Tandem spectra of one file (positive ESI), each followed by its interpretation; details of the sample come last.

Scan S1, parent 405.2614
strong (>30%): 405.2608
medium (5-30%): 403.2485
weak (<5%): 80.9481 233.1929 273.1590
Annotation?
Ion formula probably C22H38NaO5+. RT = 7.5 min

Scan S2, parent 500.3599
strong (>30%): 101.0591 [C5H9O2+] 133.0862 177.1134
medium (5-30%): 89.0603 102.0684 121.0653 [C8H9O+] 147.0789 149.0965 [C10H13O+] 165.0900 [C10H13O2+] 233.1924 [C16H25O+]
Identity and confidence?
Tentatively CCCCCCCCCc1ccc(OCCOCCOCCOCCOCCOC(C)=O)cc1 or a related isomer (C27H46O7, [M+NH4]+). Confidence 0.50. RT = 7.7 min

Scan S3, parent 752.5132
strong (>30%): 89.0598 [C4H9O2+] 133.0866 177.1124
medium (5-30%): 221.1387 233.1916 [C16H25O+] 239.1080 [C16H15O2+] 277.2159 [C18H29O2+] 278.2224 283.1357 752.5181 [C38H74NO13+ precursor]
Annotation?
Likely formula C38H70O13 ([M+NH4]+, ion C38H74NO13+). A better scan would help confirm this. Confidence 0.77. RT = 8.1 min.
Ranked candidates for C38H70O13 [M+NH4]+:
7% CC(C)(C)CC(C)(C)c1ccc(OCCOCCOCCOCCOCCOCCOCCOCCOCCOCCOCCOCCO)cc1
7% CCCCCCCCc1ccc(OCCOCCOCCOCCOCCOCCOCCOCCOCCOCCOCCOCCO)cc1
86% none of these

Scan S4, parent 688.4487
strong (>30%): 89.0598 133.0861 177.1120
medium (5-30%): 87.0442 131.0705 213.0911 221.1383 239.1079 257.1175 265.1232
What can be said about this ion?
Fragments with one fitting formula: 89.0598 C4H9O2+, 87.0442 C4H7O2+. Often a marker: 89.0598 (polyethylene glycol unit); isomers are possible. Formula candidates: C32H66NO14+, score 0.08. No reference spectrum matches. RT = 8.1 min

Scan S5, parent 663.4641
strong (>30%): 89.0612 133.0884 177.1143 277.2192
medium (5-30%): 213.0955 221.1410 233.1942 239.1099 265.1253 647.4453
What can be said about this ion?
Fragments with one fitting formula: 89.0612 C4H9O2+. Often a marker: 89.0612 (polyethylene glycol unit); isomers are possible. No formula scored well. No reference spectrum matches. RT = 8.2 min

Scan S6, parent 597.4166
strong (>30%): 89.0603 [C4H9O2+] 133.0863 177.1126 239.1063 [C16H15O2+]
medium (5-30%): 87.0432 [C4H7O2+] 131.0696 213.0922 [C14H13O2+] 241.1210 [C16H17O2+] 257.1187 [C16H17O3+] 327.1623
Which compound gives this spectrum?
Ion formula probably C30H61O11+. Confidence 0.58. RT = 8.2 min

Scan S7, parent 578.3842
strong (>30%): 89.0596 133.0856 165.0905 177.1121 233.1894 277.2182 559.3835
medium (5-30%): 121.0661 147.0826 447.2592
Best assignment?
Fragments with one fitting formula: 121.0661 C8H9O+, 89.0596 C4H9O2+. Often a marker: 89.0596 (polyethylene glycol unit); isomers are possible. No formula scored well. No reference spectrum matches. RT = 8.3 min

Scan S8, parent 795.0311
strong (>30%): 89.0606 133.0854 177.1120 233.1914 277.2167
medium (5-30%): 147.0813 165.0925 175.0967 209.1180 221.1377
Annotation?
Fragments with one fitting formula: 89.0606 C4H9O2+. Often a marker: 89.0606 (polyethylene glycol unit); isomers are possible. No formula scored well. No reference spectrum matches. RT = 8.9 min

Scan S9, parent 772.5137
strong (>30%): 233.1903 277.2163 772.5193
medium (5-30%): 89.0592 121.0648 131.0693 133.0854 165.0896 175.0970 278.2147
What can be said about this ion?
Fragments with one fitting formula: 89.0592 C4H9O2+. Often a marker: 89.0592 (polyethylene glycol unit); isomers are possible. No formula scored well. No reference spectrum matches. RT = 8.9 min

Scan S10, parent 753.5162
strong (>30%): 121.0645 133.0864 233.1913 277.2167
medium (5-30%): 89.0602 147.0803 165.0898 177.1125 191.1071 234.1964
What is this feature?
Likely formula C38H70O13 ([M+NH4]+, ion C38H74NO13+). What was isolated is the M+1 isotope of that ion. Confidence 0.84. RT = 9.0 min

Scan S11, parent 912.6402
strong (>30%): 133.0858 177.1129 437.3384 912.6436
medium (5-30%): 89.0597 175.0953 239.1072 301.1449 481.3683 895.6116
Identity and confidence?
Mass differences fit NH3 to 895.6116. Fragments with one fitting formula: 89.0597 C4H9O2+. Often a marker: 89.0597 (polyethylene glycol unit); isomers are possible. No formula scored well. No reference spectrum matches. RT = 9.1 min

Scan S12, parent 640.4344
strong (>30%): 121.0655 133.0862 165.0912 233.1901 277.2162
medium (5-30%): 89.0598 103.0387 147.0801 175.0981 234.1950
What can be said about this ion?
Fragments with one fitting formula: 103.0387 C4H7O3+, 89.0598 C4H9O2+. Often a marker: 89.0598 (polyethylene glycol unit); isomers are possible. No formula scored well. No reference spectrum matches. RT = 9.1 min

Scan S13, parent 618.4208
strong (>30%): 121.0651 [C8H9O+] 133.0862 165.0908 [C10H13O2+] 233.1899 [C16H25O+] 277.2171 [C18H29O2+] 540.0064
medium (5-30%): 89.0597 [C4H9O2+] 147.0807 177.1126 477.9893
Identity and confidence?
Tentatively CCCCCCCCc1ccc(OCCOCCOCCOCCOCCOCCOCCOCCOC(C)=O)cc1 or a related isomer (C32H56O10, [M+NH4]+). Confidence 0.50. RT = 9.1 min.
Ranked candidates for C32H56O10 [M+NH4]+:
28% CCCCCCCCc1ccc(OCCOCCOCCOCCOCCOCCOCCOCCOC(C)=O)cc1
11% CC(=O)OCCOCCOCCOCCOCCOCCOCCOCCOc1ccc(C(C)(C)CC(C)(C)C)cc1 (in silico)
61% none of these

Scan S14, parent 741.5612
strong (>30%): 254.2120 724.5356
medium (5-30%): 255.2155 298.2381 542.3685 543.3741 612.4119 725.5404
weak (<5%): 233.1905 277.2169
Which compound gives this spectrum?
Mass differences fit NH3 to 724.5356. Formula candidates: C41H77N2O9+, score 0.45. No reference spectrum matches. RT = 9.3 min

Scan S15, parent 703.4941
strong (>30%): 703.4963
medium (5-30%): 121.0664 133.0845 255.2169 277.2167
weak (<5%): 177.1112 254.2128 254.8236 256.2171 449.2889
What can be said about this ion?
Fragments with one fitting formula: 121.0664 C8H9O+. No formula scored well. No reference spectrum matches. RT = 9.4 min

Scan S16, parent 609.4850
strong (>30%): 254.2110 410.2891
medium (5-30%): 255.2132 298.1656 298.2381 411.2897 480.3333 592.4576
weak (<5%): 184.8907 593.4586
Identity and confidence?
Mass differences fit NH3 to 592.4576. Formula candidates: C35H65N2O6+, score 0.49. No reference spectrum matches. RT = 9.5 min

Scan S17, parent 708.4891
strong (>30%): 89.0607 [C4H9O2+] 133.0853 177.1130 233.1918 [C16H25O+] 277.2164 [C18H29O2+] 357.0691 691.4626 [C36H67O12+ loss of NH3] 708.4871 [C36H70NO12+ precursor]
medium (5-30%): 165.0919 [C10H13O2+] 321.2450 [C20H33O3+]
Which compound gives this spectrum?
Tentatively Octoxynol-11, CC(C)(C)CC(C)(C)c1ccc(OCCOCCOCCOCCOCCOCCOCCOCCOCCOCCOCCO)cc1 or a related isomer (C36H66O12, [M+NH4]+). Confidence 0.50. RT = 9.6 min.
Ranked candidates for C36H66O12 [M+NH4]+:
30% Octoxynol-11, CC(C)(C)CC(C)(C)c1ccc(OCCOCCOCCOCCOCCOCCOCCOCCOCCOCCOCCO)cc1
11% CCCCCCCCc1ccc(OCCOCCOCCOCCOCCOCCOCCOCCOCCOCCOCCO)cc1
59% none of these

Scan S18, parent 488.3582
strong (>30%): 121.0659 [C8H9O+] 133.0866 165.0924 [C10H13O2+] 233.1915 [C16H25O+] 277.2171 359.2053 [C18H31O7+]
medium (5-30%): 89.0606 147.0802 234.1950 471.3297 [C26H47O7+ loss of NH3]
Identity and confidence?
Tentatively CC(C)(C)CC(C)(C)c1ccc(OCCOCCOCCOCCOCCOCCO)cc1 or a related isomer (C26H46O7, [M+NH4]+). Class: Benzene and substituted derivatives. Confidence 0.52. RT = 9.8 min.
Ranked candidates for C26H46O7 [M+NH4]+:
39% CC(C)(C)CC(C)(C)c1ccc(OCCOCCOCCOCCOCCOCCO)cc1
61% none of these

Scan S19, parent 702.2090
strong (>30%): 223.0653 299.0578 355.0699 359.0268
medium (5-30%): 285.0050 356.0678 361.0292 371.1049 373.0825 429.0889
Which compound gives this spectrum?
Likely siloxane background ion. Confidence 0.95. RT = 10.3 min

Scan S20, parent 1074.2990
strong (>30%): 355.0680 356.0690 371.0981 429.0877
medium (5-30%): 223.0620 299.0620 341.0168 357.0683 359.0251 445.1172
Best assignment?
Likely siloxane background ion. Confidence 0.95. RT = 10.3 min

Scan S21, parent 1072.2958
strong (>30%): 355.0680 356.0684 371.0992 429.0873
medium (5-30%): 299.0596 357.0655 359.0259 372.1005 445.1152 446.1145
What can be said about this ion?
Likely siloxane background ion. Confidence 0.95. RT = 10.3 min

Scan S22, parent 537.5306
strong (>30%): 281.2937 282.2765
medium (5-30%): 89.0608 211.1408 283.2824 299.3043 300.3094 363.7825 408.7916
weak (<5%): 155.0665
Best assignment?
Ion formula probably C34H69N2O2+. A better scan would help confirm this. RT = 10.3 min

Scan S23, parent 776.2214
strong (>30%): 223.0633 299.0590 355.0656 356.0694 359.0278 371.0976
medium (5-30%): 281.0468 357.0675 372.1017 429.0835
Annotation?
Likely siloxane background ion. Confidence 0.95. RT = 10.5 min

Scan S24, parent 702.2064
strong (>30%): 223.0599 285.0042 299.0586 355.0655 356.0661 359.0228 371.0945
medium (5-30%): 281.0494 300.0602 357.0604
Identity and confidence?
Formula candidates: C33H36NO16+, score 0.09. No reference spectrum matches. RT = 10.8 min

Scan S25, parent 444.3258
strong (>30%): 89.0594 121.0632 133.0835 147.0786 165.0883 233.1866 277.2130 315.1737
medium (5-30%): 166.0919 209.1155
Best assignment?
Fragments with one fitting formula: 89.0594 C4H9O2+. Often a marker: 89.0594 (polyethylene glycol unit); isomers are possible. No formula scored well. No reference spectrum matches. RT = 10.9 min

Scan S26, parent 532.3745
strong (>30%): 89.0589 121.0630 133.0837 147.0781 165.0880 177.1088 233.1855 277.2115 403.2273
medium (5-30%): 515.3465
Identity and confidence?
Mass differences fit NH3 to 515.3465. Fragments with one fitting formula: 89.0589 C4H9O2+. Often a marker: 89.0589 (polyethylene glycol unit); isomers are possible. No formula scored well. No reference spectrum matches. RT = 11.0 min

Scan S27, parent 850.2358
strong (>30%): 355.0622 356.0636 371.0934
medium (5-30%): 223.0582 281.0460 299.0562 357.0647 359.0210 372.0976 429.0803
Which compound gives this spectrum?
Likely siloxane background ion. Confidence 0.95. RT = 11.1 min

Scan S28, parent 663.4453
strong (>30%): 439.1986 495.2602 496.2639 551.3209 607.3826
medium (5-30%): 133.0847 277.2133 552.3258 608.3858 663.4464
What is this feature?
Mass differences fit C4H8 to 607.3826. No formula scored well. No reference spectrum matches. RT = 11.3 min

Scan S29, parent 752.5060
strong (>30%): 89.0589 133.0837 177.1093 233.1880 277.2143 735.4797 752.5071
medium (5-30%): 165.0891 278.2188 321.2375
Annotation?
Mass differences fit NH3 to 735.4797. Fragments with one fitting formula: 89.0589 C4H9O2+. Often a marker: 89.0589 (polyethylene glycol unit); isomers are possible. No formula scored well. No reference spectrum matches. RT = 11.5 min

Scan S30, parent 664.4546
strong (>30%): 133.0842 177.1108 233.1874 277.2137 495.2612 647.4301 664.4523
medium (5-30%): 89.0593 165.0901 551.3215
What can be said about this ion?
Mass differences fit NH3 to 647.4301. Fragments with one fitting formula: 89.0593 C4H9O2+. Often a marker: 89.0593 (polyethylene glycol unit); isomers are possible. No formula scored well. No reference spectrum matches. RT = 11.5 min

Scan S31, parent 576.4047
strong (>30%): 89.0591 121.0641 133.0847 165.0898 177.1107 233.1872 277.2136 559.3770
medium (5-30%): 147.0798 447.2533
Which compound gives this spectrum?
Mass differences fit NH3 to 559.3770. Fragments with one fitting formula: 89.0591 C4H9O2+. Often a marker: 89.0591 (polyethylene glycol unit); isomers are possible. Formula candidates: C29H58N3O6S+, score 0.10. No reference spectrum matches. RT = 11.5 min

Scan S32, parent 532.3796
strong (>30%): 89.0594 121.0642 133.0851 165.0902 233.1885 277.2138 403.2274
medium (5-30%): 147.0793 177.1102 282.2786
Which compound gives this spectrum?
Fragments with one fitting formula: 89.0594 C4H9O2+. Often a marker: 89.0594 (polyethylene glycol unit); isomers are possible. No formula scored well. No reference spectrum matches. RT = 11.6 min

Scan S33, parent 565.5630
strong (>30%): 282.2775 [C18H36NO+] 310.3088 [C20H40NO+] 327.3342
medium (5-30%): 281.2933 283.2830 299.0579 299.3046 [C18H39N2O+] 309.3257 [C20H41N2+] 311.3129 449.2871
Best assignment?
Ion formula probably C36H73N2O2+. The call may need more than this one scan. Confidence 0.61. RT = 11.7 min.
Ranked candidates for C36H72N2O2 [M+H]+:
8% N-[2-(hexadecanoylamino)ethyl]octadecanamide, CCCCCCCCCCCCCCCCCC(=O)NCCNC(=O)CCCCCCCCCCCCCCC
4% CCCCCCCCCCCCCCCC(=O)NCCN(CC)C(=O)CCCCCCCCCCCCCCC (in silico)
88% none of these

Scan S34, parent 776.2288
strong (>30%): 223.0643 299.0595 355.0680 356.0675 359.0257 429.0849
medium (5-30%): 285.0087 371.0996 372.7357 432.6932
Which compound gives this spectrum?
Likely siloxane background ion. Confidence 0.95. RT = 11.7 min

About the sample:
Acquired on: maXis
Study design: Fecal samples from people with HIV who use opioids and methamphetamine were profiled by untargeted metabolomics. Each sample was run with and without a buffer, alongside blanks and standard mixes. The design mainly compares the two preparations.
Run type: blank
Method: C18 RP-UHPLC, Bruker maXis Impact
Study: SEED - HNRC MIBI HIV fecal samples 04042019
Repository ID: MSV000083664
